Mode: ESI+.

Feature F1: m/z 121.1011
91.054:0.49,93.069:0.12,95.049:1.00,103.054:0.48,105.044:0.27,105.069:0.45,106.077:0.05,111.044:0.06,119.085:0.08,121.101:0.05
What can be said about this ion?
Composition C9H13+; not identified further. Much of the strong signal is not assigned to this ion. Retention 521 s.

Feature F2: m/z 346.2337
86.096:0.30 C5H12N+,101.070:0.20 C4H9N2O+,126.127:0.02,142.122:0.12 C8H16NO+,143.118:0.12 C7H15N2O+,169.134:0.03,187.144:1.00 C9H19N2O2+
What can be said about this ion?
[M+H]+ of C16H31N3O5; a weak lead is Thr-Leu-Ile, CCC(C)C(NC(=O)C(CC(C)C)NC(=O)C(N)C(C)O)C(=O)O or something close to it. Likely class: Polypeptides. Confidence 0.51. Retention 522 s.
Chance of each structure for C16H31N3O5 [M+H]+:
- Thr-Ile-Leu, CCC(C)C(NC(=O)C(N)C(C)O)C(=O)NC(CC(C)C)C(=O)O 0.10
- Thr-Ile-Ile, CCC(C)C(NC(=O)C(NC(=O)C(N)C(C)O)C(C)CC)C(=O)O 0.08
- Thr-Leu-Ile, CCC(C)C(NC(=O)C(CC(C)C)NC(=O)C(N)C(C)O)C(=O)O 0.05
- Thr-Leu-Leu, CC(C)CC(NC(=O)C(CC(C)C)NC(=O)C(N)C(C)O)C(=O)O 0.04
- none of these 0.73

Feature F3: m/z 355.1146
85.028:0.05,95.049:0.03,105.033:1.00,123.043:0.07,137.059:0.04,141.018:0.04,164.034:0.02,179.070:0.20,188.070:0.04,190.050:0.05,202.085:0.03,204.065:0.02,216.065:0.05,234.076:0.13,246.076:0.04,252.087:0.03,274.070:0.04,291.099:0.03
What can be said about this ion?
Reads as calcium adduct ion (CaC11H25NO9+). Confidence 0.58. Retention 522 s.

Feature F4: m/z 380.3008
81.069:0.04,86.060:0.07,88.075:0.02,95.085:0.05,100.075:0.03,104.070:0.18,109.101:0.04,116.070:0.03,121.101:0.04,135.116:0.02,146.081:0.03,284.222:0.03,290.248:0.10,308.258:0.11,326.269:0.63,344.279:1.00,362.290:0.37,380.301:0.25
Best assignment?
C19H42NO6+; most likely C19H41NO6 as [M+H]+. No structure assigned. Retention 524 s.

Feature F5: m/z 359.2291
86.096:1.00 C5H12N+,87.055:0.07 C3H7N2O+,87.954:0.03,98.023:0.04,113.107:0.03,123.993:0.03,132.101:0.13 C6H14NO2+,138.091:0.13 C8H12NO+,141.102:0.27 C7H13N2O+,143.117:0.14 C7H15N2O+,155.117:0.55 C8H15N2O+,166.086:0.14 C9H12NO2+,171.113:0.09 C8H15N2O2+,183.112:0.58 C9H15N2O2+,200.139:0.70 C9H18N3O2+,228.161:0.04,325.176:0.07,337.001:0.03
Which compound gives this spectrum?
C16H31N4O5+; most likely C16H30N4O5 as [M+H]+. No structure assigned. Likely class: Polypeptides. Confidence 0.98. Retention 524 s.
Chance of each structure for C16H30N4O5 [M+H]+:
- Asn-Leu-Leu, CC(C)CC(NC(=O)C(CC(C)C)NC(=O)C(N)CC(N)=O)C(=O)O 0.30
- none of these 0.70

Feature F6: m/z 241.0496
116.938:0.05,181.981:0.05,187.038:1.00 C11H7O3+ loss of C3H2O,213.054:0.42 C13H9O3+ loss of CO,241.049:0.73 C14H9O4+ precursor
Annotation?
C14H9O4+; most likely C14H8O4 as [M+H]+. No structure assigned. Confidence 0.83. Retention 524 s.
Chance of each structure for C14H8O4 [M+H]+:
- 5,8-dihydroxyanthracene-1,4-dione, O=C1C=CC(=O)c2cc3c(O)ccc(O)c3cc21 0.22
- O=c1oc2c3c(ccc2c2occc12)OCC=C3 0.04
- 6-(furan-2-yloxy)naphthalene-1,4-dione, O=C1C=CC(=O)c2cc(Oc3ccco3)ccc21 0.04
- none of these 0.70

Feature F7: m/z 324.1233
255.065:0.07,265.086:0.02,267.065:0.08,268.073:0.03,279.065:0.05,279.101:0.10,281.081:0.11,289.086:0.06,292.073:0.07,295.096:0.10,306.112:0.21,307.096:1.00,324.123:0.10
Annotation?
Composition C19H18NO4+; not identified further. Retention 525 s.

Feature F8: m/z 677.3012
85.028:0.19 C4H5O2+,99.044:0.09 C5H7O2+,103.039:0.19 C4H7O3+,107.085:0.09 C8H11+,109.028:0.27 C6H5O2+,121.101:0.10 C9H13+,127.038:1.00 C6H7O3+,145.049:0.22 C6H9O4+,149.096:0.35 C10H13O+,149.132:0.11 C11H17+,151.111:0.09 C10H15O+,163.148:0.19 C12H19+,173.132:0.19 C13H17+,187.060:0.16 C8H11O5+,191.143:0.44 C13H19O+,209.153:0.37 C13H21O2+,253.070:0.08 C12H13O6+,271.081:0.14 C12H15O7+
Identity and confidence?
C31H49O16+; most likely C31H48O16 as [M+H]+. No structure assigned. Confidence 0.80. Retention 525 s.

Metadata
Instrument: Orbitrap Fusion
Preparation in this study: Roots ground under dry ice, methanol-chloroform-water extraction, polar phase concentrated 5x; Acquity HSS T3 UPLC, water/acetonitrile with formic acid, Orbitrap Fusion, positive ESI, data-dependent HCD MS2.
This injection: run type: pooled QC; method: HSS T3 reversed-phase LC, positive ESI, Orbitrap Fusion
Study: Sorghum Root Metabolomics
